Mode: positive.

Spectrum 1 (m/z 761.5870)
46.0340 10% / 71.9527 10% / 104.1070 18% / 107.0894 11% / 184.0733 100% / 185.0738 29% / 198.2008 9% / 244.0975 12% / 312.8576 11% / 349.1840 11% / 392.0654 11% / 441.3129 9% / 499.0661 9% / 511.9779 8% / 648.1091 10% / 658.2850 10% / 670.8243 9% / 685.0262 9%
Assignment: Best ion formula, uncertain: C42H83NO8P+. What was isolated is the M+1 isotope of that ion. Confidence 0.51. tR 6.5 min.

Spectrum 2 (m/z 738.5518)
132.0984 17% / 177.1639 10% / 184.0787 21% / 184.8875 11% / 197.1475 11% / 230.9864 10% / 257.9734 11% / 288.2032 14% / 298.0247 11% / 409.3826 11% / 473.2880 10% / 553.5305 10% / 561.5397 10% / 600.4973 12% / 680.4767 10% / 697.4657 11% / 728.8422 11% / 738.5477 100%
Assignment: Best ion formula, uncertain: C40H77NNaO9+. This ion alone may not settle the call. tR 10.6 min.

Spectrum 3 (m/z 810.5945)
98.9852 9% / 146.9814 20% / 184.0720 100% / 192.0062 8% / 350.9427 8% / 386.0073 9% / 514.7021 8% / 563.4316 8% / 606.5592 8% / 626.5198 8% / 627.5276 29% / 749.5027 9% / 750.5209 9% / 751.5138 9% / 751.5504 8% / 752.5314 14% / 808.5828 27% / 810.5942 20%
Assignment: Best ion formula, uncertain: C46H85NO8P+. Confidence 0.58. tR 10.5 min.
Peaks:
98.9852 H4O4P+
626.5198 C37H73NO4P+
810.5942 C46H85NO8P+ precursor

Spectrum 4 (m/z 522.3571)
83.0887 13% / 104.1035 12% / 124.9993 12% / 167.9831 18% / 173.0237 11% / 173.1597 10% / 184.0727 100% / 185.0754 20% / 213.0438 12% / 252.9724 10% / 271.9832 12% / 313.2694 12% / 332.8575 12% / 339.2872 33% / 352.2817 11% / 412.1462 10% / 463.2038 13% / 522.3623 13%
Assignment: Best ion formula, uncertain: C26H53NO7P+. Class: Glycerophospholipids. Confidence 0.72. tR 6.8 min.
Peaks:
124.9993 C2H6O4P+
339.2872 C21H39O3+
352.2817 C21H38NO3+

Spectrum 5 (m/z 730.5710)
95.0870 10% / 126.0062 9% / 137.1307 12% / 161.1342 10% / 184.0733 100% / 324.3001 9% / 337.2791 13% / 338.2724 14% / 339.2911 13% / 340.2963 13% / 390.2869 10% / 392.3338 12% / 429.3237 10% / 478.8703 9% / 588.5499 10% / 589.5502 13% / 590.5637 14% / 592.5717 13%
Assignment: Best ion formula, uncertain: C41H81NO7P+. Confidence 0.58. tR 9.4 min.
Peaks:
137.1307 C10H17+
589.5502 C39H73O3+
590.5637 C35H77NO3P+

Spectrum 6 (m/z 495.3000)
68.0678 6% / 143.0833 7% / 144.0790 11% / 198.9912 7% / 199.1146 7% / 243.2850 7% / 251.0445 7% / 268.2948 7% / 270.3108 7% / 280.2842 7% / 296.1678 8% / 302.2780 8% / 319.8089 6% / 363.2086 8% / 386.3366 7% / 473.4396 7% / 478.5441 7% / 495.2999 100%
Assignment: Ion formula C29H45NaO3P+; adduct and structure open. This ion alone may not settle the call. tR 9.7 min.

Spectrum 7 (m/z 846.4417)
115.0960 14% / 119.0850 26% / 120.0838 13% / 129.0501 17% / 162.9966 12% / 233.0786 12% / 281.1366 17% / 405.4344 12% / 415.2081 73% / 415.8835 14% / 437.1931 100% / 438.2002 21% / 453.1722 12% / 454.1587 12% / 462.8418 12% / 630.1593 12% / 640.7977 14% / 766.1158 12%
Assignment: Best ion formula, uncertain: C48H64NO12+. This ion alone may not settle the call. Confidence 0.65. tR 5.9 min.
Peaks:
119.0850 C9H11+
233.0786 C13H13O4+
281.1366 C15H21O5+
415.2081 C24H31O6+
437.1931 C26H29O6+
453.1722 C22H29O10+
454.1587 C35H20N+

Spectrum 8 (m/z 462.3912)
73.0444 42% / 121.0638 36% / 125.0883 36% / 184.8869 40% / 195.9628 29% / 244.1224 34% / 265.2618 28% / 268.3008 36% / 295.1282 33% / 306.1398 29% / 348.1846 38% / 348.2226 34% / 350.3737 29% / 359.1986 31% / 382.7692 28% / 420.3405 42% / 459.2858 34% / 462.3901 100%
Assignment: Ion formula C27H53NNaO3+; adduct and structure open. This ion alone may not settle the call. Much of the strong signal is not assigned to this ion. tR 10.5 min.

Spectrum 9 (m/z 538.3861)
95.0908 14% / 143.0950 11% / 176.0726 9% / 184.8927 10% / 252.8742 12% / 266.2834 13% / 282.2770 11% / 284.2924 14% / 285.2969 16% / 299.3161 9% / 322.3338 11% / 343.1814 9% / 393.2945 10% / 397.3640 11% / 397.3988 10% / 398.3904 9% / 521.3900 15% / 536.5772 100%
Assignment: Best ion formula, uncertain: C27H57NO7P+. A better scan would help confirm this. Much of the strong signal is not assigned to this ion. tR 9.0 min.

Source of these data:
Organism listed for the study: Homo sapiens
Mass spectrometer: maXis
Preparation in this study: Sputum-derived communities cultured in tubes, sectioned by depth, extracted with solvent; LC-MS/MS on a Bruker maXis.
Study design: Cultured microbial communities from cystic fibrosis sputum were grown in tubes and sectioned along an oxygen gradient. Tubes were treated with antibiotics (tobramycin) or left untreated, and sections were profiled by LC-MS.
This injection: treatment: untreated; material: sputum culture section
Study: 3D WinCF Tubes
